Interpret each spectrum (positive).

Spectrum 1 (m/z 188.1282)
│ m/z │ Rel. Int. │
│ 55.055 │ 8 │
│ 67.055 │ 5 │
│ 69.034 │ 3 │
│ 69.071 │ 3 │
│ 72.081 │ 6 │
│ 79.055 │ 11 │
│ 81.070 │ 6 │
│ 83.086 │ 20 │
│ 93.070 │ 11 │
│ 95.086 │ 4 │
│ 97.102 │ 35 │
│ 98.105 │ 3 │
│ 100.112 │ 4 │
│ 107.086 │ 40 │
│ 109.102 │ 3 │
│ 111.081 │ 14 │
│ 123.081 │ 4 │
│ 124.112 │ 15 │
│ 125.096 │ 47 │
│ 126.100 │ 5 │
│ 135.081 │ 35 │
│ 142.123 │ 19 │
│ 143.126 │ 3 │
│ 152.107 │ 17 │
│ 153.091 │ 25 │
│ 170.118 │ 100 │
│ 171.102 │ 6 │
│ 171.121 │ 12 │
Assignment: Tentatively 9-amino-9-oxononanoic acid, NC(=O)CCCCCCCC(=O)O (C9H17NO3, [M+H]+). It comes off at 2.5 min.
Possible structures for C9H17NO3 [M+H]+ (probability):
- 52% 9-amino-9-oxononanoic acid, NC(=O)CCCCCCCC(=O)O
- 7% 8-amino-7-oxononanoic acid, CC(N)C(=O)CCCCCC(=O)O
- 5% 8-amino-2-methyl-8-oxooctanoic acid, CC(CCCCCC(N)=O)C(=O)O
- 36% not listed
Peak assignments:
- 171.102 = C9H15O3+
- 170.118 = C9H16NO2+
- 153.091 = C9H13O2+
- 152.107 = C9H14NO+
- 142.123 = C8H16NO+
- 135.081 = C9H11O+
- 125.096 = C8H13O+
- 124.112 = C8H14N+
- 111.081 = C7H11O+
- 107.086 = C8H11+
- 100.112 = C6H14N+
- 97.102 = C7H13+
- 93.070 = C7H9+
- 83.086 = C6H11+
- 81.070 = C6H9+
- 79.055 = C6H7+
- 72.081 = C4H10N+
- 67.055 = C5H7+
- 55.055 = C4H7+

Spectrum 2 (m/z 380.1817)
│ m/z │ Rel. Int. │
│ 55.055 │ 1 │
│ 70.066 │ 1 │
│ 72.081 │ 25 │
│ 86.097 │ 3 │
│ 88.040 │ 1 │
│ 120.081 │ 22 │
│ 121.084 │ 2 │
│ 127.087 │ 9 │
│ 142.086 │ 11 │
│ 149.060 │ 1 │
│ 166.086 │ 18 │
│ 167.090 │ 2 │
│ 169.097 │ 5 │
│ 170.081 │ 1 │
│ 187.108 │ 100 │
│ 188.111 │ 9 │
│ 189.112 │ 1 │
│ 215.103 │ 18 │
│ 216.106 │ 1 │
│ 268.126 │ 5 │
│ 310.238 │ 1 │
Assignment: Tentatively Asp-Val-Phe, CC(C)C(NC(=O)C(N)CC(=O)O)C(=O)NC(Cc1ccccc1)C(=O)O or a related isomer (C18H25N3O6, [M+H]+). Class: Polypeptides. It comes off at 2.5 min.
Possible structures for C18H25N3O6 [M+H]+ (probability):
- 68% Asp-Val-Phe, CC(C)C(NC(=O)C(N)CC(=O)O)C(=O)NC(Cc1ccccc1)C(=O)O
- 32% not listed
Peak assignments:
- 215.103 = C9H15N2O4+
- 187.108 = C8H15N2O3+
- 169.097 = C8H13N2O2+
- 166.086 = C9H12NO2+
- 142.086 = C7H12NO2+
- 127.087 = C6H11N2O+
- 120.081 = C8H10N+
- 72.081 = C4H10N+

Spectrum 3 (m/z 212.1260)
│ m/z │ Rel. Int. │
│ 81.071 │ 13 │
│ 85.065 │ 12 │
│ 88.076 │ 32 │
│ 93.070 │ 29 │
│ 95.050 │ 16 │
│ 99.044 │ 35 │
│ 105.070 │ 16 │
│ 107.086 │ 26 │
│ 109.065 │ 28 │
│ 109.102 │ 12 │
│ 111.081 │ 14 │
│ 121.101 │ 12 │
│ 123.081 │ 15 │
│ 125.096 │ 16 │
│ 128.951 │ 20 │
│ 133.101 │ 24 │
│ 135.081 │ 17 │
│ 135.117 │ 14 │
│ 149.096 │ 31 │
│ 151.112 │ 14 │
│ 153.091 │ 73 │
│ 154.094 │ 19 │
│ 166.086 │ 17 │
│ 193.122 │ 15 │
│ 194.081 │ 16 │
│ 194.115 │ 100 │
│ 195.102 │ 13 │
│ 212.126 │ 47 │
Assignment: Losses from the precursor: H2O to 194.115. By mass alone: 88.076 C4H10NO+, 85.065 C5H9O+. Tentative formulas, best first: C9H19NNaO3+ (score 0.09, explains 65%). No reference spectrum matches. It comes off at 2.7 min.

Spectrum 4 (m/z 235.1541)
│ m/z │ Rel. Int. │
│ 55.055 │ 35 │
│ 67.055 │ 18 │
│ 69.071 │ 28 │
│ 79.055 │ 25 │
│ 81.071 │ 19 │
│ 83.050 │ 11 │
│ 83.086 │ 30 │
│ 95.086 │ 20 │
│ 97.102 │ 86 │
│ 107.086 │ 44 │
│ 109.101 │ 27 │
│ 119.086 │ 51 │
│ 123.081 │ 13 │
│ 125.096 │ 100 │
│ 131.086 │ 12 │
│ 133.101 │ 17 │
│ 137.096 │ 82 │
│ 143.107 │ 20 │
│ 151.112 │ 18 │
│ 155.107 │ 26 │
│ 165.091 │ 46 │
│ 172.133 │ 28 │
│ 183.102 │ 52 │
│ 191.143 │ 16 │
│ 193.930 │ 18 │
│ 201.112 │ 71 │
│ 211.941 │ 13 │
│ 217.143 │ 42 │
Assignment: Tentatively the lipid MG 8:0;O (C11H22O5, [M+H]+). It comes off at 2.6 min.
Peak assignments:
- 217.143 = C11H21O4+
- 201.112 = C10H17O4+
- 183.102 = C10H15O3+
- 165.091 = C10H13O2+
- 155.107 = C9H15O2+
- 151.112 = C10H15O+
- 143.107 = C8H15O2+
- 137.096 = C9H13O+
- 133.101 = C10H13+
- 131.086 = C10H11+
- 125.096 = C8H13O+
- 123.081 = C8H11O+
- 119.086 = C9H11+
- 109.101 = C8H13+
- 107.086 = C8H11+
- 97.102 = C7H13+
- 95.086 = C7H11+
- 83.086 = C6H11+
- 83.050 = C5H7O+
- 81.071 = C6H9+
- 79.055 = C6H7+
- 69.071 = C5H9+
- 67.055 = C5H7+
- 55.055 = C4H7+

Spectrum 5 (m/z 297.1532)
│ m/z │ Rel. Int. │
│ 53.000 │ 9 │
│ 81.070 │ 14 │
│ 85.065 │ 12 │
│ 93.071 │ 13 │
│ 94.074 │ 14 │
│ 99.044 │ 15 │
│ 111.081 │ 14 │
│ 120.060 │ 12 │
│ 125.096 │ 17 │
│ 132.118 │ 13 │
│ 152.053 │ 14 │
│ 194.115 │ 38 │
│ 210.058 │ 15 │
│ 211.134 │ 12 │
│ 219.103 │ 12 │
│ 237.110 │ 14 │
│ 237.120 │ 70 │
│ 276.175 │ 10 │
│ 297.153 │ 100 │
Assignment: Losses from the precursor: C8H13NO5 to 94.074. By mass alone: 125.096 C8H13O+, 111.081 C7H11O+, 99.044 C5H7O2+, 93.071 C7H9+, 85.065 C5H9O+, 81.070 C6H9+. No confident formula. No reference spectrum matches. It comes off at 2.6 min.

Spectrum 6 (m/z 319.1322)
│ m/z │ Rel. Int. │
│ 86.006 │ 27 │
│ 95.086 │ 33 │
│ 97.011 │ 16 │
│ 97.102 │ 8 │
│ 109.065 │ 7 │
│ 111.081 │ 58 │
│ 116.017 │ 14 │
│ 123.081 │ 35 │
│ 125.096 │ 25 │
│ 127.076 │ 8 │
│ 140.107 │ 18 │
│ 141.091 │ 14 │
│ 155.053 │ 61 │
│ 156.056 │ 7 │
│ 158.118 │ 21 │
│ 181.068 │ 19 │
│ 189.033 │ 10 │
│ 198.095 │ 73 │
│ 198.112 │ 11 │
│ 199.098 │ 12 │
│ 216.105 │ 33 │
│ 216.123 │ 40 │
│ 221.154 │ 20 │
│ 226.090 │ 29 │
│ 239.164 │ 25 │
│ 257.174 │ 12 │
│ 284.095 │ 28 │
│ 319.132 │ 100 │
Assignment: Ion formula probably C13H23N2O5S+. It comes off at 2.6 min.
Possible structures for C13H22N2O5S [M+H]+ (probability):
- 12% O=C(O)CCCCCCC1NC(C(=O)NCC(=O)O)CS1 (in silico)
- 88% not listed
Peak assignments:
- 319.132 = C13H23N2O5S+ (precursor)
- 226.090 = C11H16NO2S+
- 216.123 = C10H18NO4+
- 216.105 = C10H18NO2S+
- 198.112 = C10H16NO3+
- 198.095 = C10H16NOS+
- 189.033 = C6H9N2O3S+
- 181.068 = C10H13OS+
- 158.118 = C8H16NO2+
- 155.053 = C8H11OS+
- 141.091 = C8H13O2+
- 140.107 = C8H14NO+
- 127.076 = C7H11O2+
- 125.096 = C8H13O+
- 123.081 = C8H11O+
- 116.017 = C4H6NOS+
- 111.081 = C7H11O+
- 109.065 = C7H9O+
- 97.102 = C7H13+
- 97.011 = C5H5S+
- 95.086 = C7H11+
- 86.006 = C3H4NS+

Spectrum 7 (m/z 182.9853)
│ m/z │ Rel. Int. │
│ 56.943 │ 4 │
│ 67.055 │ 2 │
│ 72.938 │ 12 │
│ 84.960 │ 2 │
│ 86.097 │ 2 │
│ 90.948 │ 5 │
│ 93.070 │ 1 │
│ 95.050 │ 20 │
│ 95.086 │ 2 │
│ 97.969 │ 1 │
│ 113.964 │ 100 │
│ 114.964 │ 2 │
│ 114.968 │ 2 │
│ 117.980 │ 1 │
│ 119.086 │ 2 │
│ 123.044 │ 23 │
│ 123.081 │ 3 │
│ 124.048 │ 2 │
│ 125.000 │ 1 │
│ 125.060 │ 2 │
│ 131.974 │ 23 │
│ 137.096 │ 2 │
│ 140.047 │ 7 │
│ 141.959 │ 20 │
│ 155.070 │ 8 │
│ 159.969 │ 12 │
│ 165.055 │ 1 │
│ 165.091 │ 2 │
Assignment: Reads as iron adduct ion (FeC5H7N2O2+). It comes off at 2.6 min.

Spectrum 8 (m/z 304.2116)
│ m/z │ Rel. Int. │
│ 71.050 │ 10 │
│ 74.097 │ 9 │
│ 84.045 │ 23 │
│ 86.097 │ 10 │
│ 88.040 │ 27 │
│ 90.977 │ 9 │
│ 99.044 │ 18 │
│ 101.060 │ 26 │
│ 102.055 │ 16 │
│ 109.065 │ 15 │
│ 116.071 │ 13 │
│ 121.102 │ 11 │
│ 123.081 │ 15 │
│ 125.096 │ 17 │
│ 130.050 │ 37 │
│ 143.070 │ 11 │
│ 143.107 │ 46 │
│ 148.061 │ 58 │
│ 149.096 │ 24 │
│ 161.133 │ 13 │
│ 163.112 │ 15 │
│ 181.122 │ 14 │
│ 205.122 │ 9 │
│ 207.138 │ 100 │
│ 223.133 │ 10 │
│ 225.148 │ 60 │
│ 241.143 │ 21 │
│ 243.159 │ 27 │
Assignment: Ion formula probably C15H30NO5+. It comes off at 2.5 min.
Peak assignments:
- 243.159 = C13H23O4+
- 241.143 = C13H21O4+
- 225.148 = C13H21O3+
- 223.133 = C13H19O3+
- 207.138 = C13H19O2+
- 205.122 = C13H17O2+
- 163.112 = C11H15O+
- 161.133 = C12H17+
- 149.096 = C10H13O+
- 143.107 = C8H15O2+
- 143.070 = C7H11O3+
- 125.096 = C8H13O+
- 123.081 = C8H11O+
- 121.102 = C9H13+
- 109.065 = C7H9O+
- 101.060 = C5H9O2+
- 99.044 = C5H7O2+
- 71.050 = C4H7O+

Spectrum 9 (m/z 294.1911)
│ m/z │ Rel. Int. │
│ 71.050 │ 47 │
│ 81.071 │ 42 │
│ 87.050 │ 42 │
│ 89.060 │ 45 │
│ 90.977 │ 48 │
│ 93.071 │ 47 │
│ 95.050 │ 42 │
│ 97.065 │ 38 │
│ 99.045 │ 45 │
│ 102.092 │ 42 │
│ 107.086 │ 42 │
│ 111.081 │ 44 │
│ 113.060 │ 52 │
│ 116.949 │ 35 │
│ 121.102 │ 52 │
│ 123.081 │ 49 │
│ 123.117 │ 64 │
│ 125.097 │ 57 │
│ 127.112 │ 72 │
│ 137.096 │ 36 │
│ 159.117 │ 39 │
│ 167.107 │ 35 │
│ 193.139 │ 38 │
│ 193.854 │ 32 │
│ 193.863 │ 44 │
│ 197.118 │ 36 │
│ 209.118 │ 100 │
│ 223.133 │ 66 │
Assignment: Ion formula probably C13H28NO6+. It comes off at 2.6 min.
Peak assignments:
- 223.133 = C13H19O3+
- 209.118 = C12H17O3+
- 197.118 = C11H17O3+
- 167.107 = C10H15O2+
- 159.117 = C12H15+
- 137.096 = C9H13O+
- 127.112 = C8H15O+
- 125.097 = C8H13O+
- 123.117 = C9H15+
- 123.081 = C8H11O+
- 121.102 = C9H13+
- 113.060 = C6H9O2+
- 111.081 = C7H11O+
- 107.086 = C8H11+
- 102.092 = C5H12NO+
- 99.045 = C5H7O2+
- 97.065 = C6H9O+
- 95.050 = C6H7O+
- 93.071 = C7H9+
- 89.060 = C4H9O2+
- 81.071 = C6H9+
- 71.050 = C4H7O+

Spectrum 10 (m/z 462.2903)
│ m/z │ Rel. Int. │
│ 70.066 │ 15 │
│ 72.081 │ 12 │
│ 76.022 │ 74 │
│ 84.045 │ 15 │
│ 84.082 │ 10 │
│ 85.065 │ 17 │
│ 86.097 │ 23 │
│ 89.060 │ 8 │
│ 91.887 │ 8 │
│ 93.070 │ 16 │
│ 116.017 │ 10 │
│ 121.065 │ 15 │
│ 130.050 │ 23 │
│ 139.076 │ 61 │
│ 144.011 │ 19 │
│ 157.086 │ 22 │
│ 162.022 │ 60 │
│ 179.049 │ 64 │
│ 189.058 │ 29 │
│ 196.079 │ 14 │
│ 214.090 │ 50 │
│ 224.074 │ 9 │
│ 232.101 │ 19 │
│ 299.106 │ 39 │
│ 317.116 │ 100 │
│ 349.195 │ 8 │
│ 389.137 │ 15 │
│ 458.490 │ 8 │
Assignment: By mass alone: 157.086 C8H13O3+, 130.050 C5H8NO3+, 121.065 C8H9O+, 93.070 C7H9+, 89.060 C4H9O2+, 86.097 C5H12N+, 85.065 C5H9O+, 84.045 C4H6NO+. No confident formula. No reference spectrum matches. It comes off at 2.6 min.

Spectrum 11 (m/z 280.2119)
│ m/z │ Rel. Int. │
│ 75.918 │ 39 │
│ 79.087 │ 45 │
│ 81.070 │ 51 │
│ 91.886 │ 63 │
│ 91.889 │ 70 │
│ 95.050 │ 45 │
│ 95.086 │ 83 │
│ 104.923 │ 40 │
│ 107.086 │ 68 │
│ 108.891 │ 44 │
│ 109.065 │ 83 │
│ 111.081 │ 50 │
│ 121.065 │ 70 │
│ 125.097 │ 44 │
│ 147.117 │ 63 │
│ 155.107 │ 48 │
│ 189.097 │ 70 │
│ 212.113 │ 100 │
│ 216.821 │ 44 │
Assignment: Ion formula C13H30NO5+; adduct and structure open. This ion alone may not settle the call. It comes off at 2.6 min.

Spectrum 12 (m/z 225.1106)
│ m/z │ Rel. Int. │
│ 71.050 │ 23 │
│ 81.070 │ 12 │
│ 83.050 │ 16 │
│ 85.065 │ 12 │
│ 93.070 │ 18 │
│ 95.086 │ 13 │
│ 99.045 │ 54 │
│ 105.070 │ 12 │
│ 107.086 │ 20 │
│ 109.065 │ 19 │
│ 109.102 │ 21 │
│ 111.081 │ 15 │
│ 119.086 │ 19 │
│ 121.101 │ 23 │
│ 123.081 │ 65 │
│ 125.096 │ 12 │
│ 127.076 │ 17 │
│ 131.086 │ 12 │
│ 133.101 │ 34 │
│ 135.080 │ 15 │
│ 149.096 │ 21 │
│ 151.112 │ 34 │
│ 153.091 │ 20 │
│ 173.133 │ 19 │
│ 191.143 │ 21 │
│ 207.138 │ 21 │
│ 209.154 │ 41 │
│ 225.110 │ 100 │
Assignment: Ion formula probably C10H18NaO4+. This spectrum alone may not be enough to confirm it. It comes off at 2.5 min.
Peak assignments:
- 225.110 = C10H18NaO4+ (precursor)
- 153.091 = C9H13O2+
- 151.112 = C10H15O+
- 149.096 = C10H13O+
- 135.080 = C9H11O+
- 133.101 = C10H13+
- 131.086 = C10H11+
- 127.076 = C7H11O2+
- 125.096 = C8H13O+
- 123.081 = C8H11O+
- 121.101 = C9H13+
- 119.086 = C9H11+
- 111.081 = C7H11O+
- 109.102 = C8H13+
- 109.065 = C7H9O+
- 107.086 = C8H11+
- 105.070 = C8H9+
- 99.045 = C5H7O2+
- 95.086 = C7H11+
- 93.070 = C7H9+
- 85.065 = C5H9O+
- 83.050 = C5H7O+
- 81.070 = C6H9+
- 71.050 = C4H7O+

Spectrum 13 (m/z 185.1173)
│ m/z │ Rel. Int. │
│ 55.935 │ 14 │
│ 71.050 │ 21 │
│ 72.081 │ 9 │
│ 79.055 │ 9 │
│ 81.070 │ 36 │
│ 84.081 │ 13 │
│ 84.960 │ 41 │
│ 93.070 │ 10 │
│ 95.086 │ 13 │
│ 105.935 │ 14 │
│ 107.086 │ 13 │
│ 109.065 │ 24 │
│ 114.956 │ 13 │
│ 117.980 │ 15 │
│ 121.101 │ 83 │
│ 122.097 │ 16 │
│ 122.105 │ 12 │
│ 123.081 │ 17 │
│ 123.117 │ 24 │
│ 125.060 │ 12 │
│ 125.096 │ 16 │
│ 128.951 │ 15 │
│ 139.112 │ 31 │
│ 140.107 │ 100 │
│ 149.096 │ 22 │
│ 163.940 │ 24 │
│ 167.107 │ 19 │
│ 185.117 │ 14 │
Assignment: Losses from the precursor: H2O to 167.107, 2 H2O to 149.096, CH2O2 to 139.112, CH2O2 + H2O to 121.101. By mass alone: 140.107 C8H14NO+, 139.112 C9H15O+, 125.096 C8H13O+, 125.060 C7H9O2+, 123.117 C9H15+, 123.081 C8H11O+, 122.097 C8H12N+, 121.101 C9H13+, 109.065 C7H9O+, 107.086 C8H11+, 95.086 C7H11+, 93.070 C7H9+, 81.070 C6H9+, 79.055 C6H7+. No confident formula. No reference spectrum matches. It comes off at 2.6 min.

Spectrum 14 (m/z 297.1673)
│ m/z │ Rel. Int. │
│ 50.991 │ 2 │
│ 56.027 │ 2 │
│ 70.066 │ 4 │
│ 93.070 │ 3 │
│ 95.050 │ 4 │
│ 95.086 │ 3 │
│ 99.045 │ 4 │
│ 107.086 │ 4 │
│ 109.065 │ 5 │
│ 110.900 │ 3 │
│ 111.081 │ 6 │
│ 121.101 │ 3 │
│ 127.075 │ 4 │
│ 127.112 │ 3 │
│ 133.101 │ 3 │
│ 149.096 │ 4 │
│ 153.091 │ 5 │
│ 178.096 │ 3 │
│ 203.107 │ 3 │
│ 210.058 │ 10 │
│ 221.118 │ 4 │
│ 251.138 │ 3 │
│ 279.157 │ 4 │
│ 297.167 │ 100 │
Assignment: Losses from the precursor: H2O to 279.157. By mass alone: 133.101 C10H13+, 127.112 C8H15O+, 121.101 C9H13+, 111.081 C7H11O+, 107.086 C8H11+, 99.045 C5H7O2+, 95.086 C7H11+, 95.050 C6H7O+, 93.070 C7H9+, 70.066 C4H8N+. No confident formula. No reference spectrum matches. It comes off at 2.6 min.

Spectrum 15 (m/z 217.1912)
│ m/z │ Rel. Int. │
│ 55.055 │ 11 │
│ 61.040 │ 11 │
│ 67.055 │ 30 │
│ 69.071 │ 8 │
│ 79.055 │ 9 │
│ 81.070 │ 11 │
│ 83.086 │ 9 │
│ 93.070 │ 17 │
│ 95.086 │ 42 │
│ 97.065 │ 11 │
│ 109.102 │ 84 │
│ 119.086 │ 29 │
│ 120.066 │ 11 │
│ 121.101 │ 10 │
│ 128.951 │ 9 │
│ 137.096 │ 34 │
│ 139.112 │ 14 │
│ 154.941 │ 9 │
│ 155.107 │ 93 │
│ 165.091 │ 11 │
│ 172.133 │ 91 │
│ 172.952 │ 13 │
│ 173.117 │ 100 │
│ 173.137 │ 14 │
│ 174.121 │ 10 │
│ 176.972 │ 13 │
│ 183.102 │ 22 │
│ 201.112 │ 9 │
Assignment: Ion formula probably C11H25N2O2+. This ion alone may not settle the call. It comes off at 2.7 min.
Peak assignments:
- 172.133 = C9H18NO2+
- 139.112 = C9H15O+
- 121.101 = C9H13+
- 119.086 = C9H11+
- 109.102 = C8H13+
- 97.065 = C6H9O+
- 95.086 = C7H11+
- 93.070 = C7H9+
- 83.086 = C6H11+
- 81.070 = C6H9+
- 79.055 = C6H7+
- 69.071 = C5H9+
- 67.055 = C5H7+
- 55.055 = C4H7+

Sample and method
Organism: Homo sapiens
MS platform: Q Exactive
Study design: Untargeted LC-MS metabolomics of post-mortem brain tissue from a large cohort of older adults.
Sample metadata: material: brain tissue
Study: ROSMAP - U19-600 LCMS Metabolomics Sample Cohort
